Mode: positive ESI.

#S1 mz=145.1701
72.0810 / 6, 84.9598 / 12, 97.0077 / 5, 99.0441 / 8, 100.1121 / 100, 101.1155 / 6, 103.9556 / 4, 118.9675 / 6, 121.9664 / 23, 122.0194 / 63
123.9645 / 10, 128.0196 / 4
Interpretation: Ion C8H21N2+, likely [M+H]+ of C8H20N2; structure open. Some main peaks are unassigned, so the spectrum may be mixed. tR 5 s.

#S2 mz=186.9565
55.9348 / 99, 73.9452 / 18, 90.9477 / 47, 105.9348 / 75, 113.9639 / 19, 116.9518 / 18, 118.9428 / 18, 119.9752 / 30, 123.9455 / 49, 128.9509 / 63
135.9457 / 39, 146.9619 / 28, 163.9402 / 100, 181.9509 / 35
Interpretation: Reads as inorganic or metal-containing ion. tR 5 s.

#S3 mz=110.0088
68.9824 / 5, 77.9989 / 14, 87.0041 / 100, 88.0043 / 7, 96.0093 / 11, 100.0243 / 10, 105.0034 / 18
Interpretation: Likely magnesium adduct ion: MgC3H4NO2+. tR 6 s.

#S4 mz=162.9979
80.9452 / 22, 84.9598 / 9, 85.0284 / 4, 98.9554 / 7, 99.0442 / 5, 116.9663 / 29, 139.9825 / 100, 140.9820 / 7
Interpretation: Reads as inorganic or metal-containing ion. tR 6 s.

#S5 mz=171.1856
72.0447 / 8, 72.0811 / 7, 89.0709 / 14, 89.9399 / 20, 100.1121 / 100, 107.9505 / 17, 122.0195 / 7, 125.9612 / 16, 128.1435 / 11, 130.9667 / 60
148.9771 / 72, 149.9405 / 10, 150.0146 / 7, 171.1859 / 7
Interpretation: The ion is C10H23N2+. This scan alone may not settle the call. Some main peaks are unassigned, so the spectrum may be mixed. tR 6 s.

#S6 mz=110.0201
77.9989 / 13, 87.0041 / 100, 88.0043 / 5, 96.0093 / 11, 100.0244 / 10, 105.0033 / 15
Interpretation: Likely magnesium adduct ion: MgC2H4N3O+. tR 8 s.

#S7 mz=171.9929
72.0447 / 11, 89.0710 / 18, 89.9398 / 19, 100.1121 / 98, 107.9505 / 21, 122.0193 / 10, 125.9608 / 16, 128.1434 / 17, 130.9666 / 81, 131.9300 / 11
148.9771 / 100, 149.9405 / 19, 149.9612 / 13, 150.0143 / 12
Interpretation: Reads as inorganic or metal-containing ion. tR 8 s.

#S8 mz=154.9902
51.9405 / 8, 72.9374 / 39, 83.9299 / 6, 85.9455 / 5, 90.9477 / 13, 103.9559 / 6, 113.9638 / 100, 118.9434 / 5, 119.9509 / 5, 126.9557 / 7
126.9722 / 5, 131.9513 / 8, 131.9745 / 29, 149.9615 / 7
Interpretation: Reads as inorganic or metal-containing ion. tR 10 s.

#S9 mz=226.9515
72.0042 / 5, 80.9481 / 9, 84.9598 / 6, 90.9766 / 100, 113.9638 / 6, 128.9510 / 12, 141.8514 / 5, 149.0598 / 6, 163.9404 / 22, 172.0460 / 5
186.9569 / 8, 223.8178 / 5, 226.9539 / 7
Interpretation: Reads as inorganic or metal-containing ion. tR 10 s.

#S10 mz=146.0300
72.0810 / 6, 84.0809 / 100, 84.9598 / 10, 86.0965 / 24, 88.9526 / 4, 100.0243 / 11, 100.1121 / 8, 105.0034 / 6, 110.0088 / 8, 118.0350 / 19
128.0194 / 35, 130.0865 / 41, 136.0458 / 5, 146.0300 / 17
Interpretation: Likely magnesium adduct ion: MgC3H8NO4+. tR 12 s.

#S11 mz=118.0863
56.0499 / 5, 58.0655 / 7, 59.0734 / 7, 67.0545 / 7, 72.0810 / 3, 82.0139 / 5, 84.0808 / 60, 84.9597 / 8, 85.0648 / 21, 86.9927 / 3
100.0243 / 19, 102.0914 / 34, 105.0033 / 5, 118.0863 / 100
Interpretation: The ion is C5H12NO2+. tR 13 s.

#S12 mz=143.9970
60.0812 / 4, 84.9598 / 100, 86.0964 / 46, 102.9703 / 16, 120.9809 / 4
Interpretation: Reads as inorganic or metal-containing ion. This scan alone may not settle the call. tR 13 s.

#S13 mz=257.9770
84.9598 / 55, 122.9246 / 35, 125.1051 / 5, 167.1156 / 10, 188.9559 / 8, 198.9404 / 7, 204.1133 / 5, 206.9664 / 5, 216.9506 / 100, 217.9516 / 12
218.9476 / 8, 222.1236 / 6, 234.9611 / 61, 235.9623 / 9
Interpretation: Reads as inorganic or metal-containing ion. tR 13 s.

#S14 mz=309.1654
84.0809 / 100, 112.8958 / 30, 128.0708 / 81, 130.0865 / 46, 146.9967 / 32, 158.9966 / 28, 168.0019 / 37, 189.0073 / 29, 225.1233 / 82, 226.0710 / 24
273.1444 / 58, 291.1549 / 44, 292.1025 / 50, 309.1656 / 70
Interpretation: [M+H]+ of C12H24N2O7; best candidate, uncertain: fructosyl-lysine, NC(CCCCNCC(=O)C(O)C(O)C(O)CO)C(=O)O. tR 14 s.
Fragment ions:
- m/z 84.0809 C5H10N+
- m/z 128.0708 C6H10NO2+
- m/z 130.0865 C6H12NO2+
- m/z 225.1233 C11H17N2O3+
- m/z 273.1444 C12H21N2O5+
- m/z 291.1549 C12H23N2O6+
- m/z 309.1656 C12H25N2O7+ precursor
Possible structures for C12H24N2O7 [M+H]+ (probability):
- 0.58 fructosyl-lysine, NC(CCCCNCC(=O)C(O)C(O)C(O)CO)C(=O)O
- 0.04 NC(CCCCNCC1(O)OCC(O)C(O)C1O)C(=O)O
- 0.38 something else

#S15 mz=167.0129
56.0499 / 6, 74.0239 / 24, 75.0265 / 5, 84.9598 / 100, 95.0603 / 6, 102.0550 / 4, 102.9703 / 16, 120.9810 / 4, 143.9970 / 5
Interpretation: Reads as inorganic or metal-containing ion. This scan alone may not settle the call. tR 14 s.

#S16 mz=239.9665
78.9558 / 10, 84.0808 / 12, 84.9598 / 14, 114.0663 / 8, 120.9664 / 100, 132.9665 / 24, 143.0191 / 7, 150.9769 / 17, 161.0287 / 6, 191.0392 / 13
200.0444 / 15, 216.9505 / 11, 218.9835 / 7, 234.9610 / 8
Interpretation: Reads as inorganic or metal-containing ion. This scan alone may not settle the call. tR 14 s.

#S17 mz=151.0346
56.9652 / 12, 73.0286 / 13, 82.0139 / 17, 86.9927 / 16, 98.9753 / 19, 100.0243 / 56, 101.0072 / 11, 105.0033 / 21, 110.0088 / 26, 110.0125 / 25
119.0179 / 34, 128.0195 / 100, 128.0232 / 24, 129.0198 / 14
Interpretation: Fragments with one fitting formula: 73.0286 C3H5O2+. tR 15 s.

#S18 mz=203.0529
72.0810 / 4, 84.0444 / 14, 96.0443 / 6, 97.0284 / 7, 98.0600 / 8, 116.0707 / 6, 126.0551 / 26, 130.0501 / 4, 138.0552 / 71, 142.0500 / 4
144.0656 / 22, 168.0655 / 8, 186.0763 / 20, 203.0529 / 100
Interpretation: Ion formula probably C6H12NaO6+. This scan alone may not settle the call. Some main peaks are unassigned, so the spectrum may be mixed. tR 16 s.

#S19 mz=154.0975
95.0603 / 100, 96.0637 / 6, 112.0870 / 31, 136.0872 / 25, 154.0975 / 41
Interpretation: Likely N-Acetylhistamine, CC(=O)NCCc1c[nH]cn1 (C7H11N3O, [M+H]+). tR 16 s.
Fragment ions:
- m/z 95.0603 C5H7N2+
- m/z 112.0870 C5H10N3+
- m/z 136.0872 C7H10N3+
- m/z 154.0975 C7H12N3O+ precursor
Possible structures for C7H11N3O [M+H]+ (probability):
- 0.88 N-Acetylhistamine, CC(=O)NCCc1c[nH]cn1
- 0.12 something else

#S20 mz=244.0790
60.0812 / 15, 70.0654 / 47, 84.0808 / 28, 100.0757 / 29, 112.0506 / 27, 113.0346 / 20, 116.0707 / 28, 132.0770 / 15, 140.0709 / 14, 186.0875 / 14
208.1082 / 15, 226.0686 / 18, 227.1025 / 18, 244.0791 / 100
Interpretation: Ion formula probably C8H15NNaO6+. tR 17 s.
Fragment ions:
- m/z 60.0812 C3H10N+
- m/z 70.0654 C4H8N+
- m/z 84.0808 C5H10N+
- m/z 100.0757 C5H10NO+
- m/z 116.0707 C5H10NO2+
- m/z 140.0709 C7H10NO2+
- m/z 226.0686 C8H13NNaO5+
- m/z 244.0791 C8H15NNaO6+ precursor
Possible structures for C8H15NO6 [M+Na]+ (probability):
- 0.10 N-acetylglucosamine, CC(=O)NC1C(O)OC(CO)C(O)C1O
- 0.90 something else

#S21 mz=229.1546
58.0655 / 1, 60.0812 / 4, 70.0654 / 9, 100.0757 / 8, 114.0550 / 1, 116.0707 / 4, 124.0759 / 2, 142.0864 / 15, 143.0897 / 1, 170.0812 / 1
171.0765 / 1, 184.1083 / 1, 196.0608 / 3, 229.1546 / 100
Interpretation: [M]+ of C11H21N2O3; best candidate, uncertain: Tmap, CC(C(=O)N1CCCC1C(=O)[O-])[N+](C)(C)C. tR 18 s.
Fragment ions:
- m/z 58.0655 C3H8N+
- m/z 60.0812 C3H10N+
- m/z 70.0654 C4H8N+
- m/z 100.0757 C5H10NO+
- m/z 114.0550 C5H8NO2+
- m/z 116.0707 C5H10NO2+
- m/z 124.0759 C7H10NO+
- m/z 142.0864 C7H12NO2+
- m/z 170.0812 C8H12NO3+
- m/z 171.0765 C7H11N2O3+
- m/z 229.1546 C11H21N2O3+ precursor
Possible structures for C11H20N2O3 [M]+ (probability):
- 0.67 Tmap, CC(C(=O)N1CCCC1C(=O)[O-])[N+](C)(C)C
- 0.33 something else

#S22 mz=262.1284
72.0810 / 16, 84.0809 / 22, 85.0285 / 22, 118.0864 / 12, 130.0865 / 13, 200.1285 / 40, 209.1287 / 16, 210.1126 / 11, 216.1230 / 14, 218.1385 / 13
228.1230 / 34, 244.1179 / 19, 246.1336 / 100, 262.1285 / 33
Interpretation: The ion is C11H20NO6+. Likely class: Carboxylic acids and derivatives. tR 19 s.
Fragment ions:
- m/z 72.0810 C4H10N+
- m/z 84.0809 C5H10N+
- m/z 85.0285 C4H5O2+
- m/z 118.0864 C5H12NO2+
- m/z 130.0865 C6H12NO2+
- m/z 200.1285 C10H18NO3+
- m/z 216.1230 C10H18NO4+
- m/z 218.1385 C10H20NO4+
- m/z 244.1179 C11H18NO5+
- m/z 262.1285 C11H20NO6+ precursor

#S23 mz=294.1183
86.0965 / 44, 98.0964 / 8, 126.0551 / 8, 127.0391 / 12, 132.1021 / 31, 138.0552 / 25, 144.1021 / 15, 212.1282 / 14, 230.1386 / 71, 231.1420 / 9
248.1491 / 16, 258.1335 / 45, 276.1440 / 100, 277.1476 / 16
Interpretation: Ion formula probably C11H20NO8+. tR 20 s.

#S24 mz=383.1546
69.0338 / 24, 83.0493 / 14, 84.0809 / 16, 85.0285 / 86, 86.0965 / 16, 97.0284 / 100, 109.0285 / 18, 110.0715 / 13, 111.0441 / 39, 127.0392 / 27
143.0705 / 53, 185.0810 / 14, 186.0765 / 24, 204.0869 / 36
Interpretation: Fragments with one fitting formula: 143.0705 C7H11O3+, 127.0392 C6H7O3+, 111.0441 C6H7O2+, 110.0715 C5H8N3+, 109.0285 C6H5O2+, 97.0284 C5H5O2+, 86.0965 C5H12N+, 85.0285 C4H5O2+, 84.0809 C5H10N+, 83.0493 C5H7O+, 69.0338 C4H5O+. Often a marker: 86.0965 (leucine or isoleucine immonium), 84.0809 (lysine or pipecolate immonium); isomers are possible. tR 20 s.

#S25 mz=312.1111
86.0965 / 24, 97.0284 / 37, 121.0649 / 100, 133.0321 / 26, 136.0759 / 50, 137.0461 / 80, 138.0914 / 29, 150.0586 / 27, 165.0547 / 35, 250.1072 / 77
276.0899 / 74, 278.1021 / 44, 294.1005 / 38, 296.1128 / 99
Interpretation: Losses from the precursor: H2O to 294.1005, 2 H2O to 276.0899, C6H10O5 to 150.0586. Fragments with one fitting formula: 138.0914 C8H12NO+, 137.0461 C5H5N4O+, 136.0759 C8H10NO+, 121.0649 C8H9O+, 97.0284 C5H5O2+, 86.0965 C5H12N+. Often a marker: 136.0759 (tyrosine immonium), 86.0965 (leucine or isoleucine immonium); isomers are possible. tR 21 s.

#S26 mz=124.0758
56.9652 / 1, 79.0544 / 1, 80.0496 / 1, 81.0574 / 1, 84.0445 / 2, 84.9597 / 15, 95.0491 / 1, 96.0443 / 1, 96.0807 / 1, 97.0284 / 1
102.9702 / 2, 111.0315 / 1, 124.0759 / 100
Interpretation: The ion is C7H10NO+. This scan alone may not settle the call. tR 21 s.

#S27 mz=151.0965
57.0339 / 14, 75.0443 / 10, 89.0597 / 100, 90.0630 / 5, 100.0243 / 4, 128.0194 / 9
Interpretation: Likely Triethylene glycol, OCCOCCOCCO (C6H14O4, [M+H]+). tR 23 s.
Fragment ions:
- m/z 57.0339 C3H5O+
- m/z 75.0443 C3H7O2+
- m/z 89.0597 C4H9O2+
Possible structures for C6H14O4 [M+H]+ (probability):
- 0.78 Triethylene glycol, OCCOCCOCCO
- 0.22 something else

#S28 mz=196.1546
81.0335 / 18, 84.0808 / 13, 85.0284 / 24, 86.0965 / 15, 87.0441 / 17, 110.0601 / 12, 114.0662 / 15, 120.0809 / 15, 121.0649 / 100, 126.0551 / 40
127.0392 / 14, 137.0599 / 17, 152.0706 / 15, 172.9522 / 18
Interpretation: Not annotated. tR 24 s.

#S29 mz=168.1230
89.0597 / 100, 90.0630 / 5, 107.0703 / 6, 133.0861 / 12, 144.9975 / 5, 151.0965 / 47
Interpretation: Likely Triethylene glycol, OCCOCCOCCO (C6H14O4, [M+NH4]+). Likely class: Organooxygen compounds. tR 25 s.
Fragment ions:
- m/z 89.0597 C4H9O2+
- m/z 107.0703 C4H11O3+
- m/z 133.0861 C6H13O3+
- m/z 151.0965 C6H15O4+
Possible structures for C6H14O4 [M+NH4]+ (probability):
- 0.79 Triethylene glycol, OCCOCCOCCO
- 0.21 something else

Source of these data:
Sample origin: Homo sapiens
Instrument: Q Exactive
Clinical group: schizophrenia
Method: positive mode, Q Exactive
Material: stool
Project: Schizophrenia and aging study
